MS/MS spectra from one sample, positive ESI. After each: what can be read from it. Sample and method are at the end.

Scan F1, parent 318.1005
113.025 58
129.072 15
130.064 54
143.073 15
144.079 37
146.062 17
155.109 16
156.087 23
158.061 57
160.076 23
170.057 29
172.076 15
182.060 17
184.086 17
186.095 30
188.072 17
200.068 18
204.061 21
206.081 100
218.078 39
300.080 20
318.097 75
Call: By mass alone: 113.025 C5H5O3+. Observed at 3.8 min.

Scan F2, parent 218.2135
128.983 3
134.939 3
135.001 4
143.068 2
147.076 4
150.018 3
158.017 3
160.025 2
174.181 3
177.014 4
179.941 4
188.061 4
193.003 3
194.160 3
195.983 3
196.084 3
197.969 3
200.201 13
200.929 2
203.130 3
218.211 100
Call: Best ion formula, uncertain: C12H28NO2+. A better scan would help confirm this. Observed at 4.4 min.

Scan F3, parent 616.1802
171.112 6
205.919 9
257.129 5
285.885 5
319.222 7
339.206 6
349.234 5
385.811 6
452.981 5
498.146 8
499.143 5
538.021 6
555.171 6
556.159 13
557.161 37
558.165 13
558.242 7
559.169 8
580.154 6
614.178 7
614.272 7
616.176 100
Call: Mass differences fit 2 H2O to 580.154, C2H4O2 to 556.159. Observed at 9.4 min.

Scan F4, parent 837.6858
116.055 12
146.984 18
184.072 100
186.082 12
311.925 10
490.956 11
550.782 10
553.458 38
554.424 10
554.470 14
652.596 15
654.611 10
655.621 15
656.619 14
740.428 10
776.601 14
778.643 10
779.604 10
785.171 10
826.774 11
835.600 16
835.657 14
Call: Peaks explained: 184.072 C5H15NO4P+, 146.984 C4H4O4P+. Tentatively the lipid SM 44:4;O2 (C49H93N2O6P, [M+H]+). Observed at 12.5 min.

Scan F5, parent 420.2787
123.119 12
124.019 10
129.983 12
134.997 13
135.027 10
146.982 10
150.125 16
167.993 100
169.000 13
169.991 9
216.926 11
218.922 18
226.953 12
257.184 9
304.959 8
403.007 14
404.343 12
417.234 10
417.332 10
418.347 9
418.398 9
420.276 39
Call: Best ion formula, uncertain: C25H42NS2+. Observed at 14.3 min.

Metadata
Sample origin: Lactobacillus fermentum
Instrument: maXis
Preparation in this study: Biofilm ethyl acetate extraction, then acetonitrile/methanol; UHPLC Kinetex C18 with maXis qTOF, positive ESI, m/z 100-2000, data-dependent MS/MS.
Material: biofilm extract
Study: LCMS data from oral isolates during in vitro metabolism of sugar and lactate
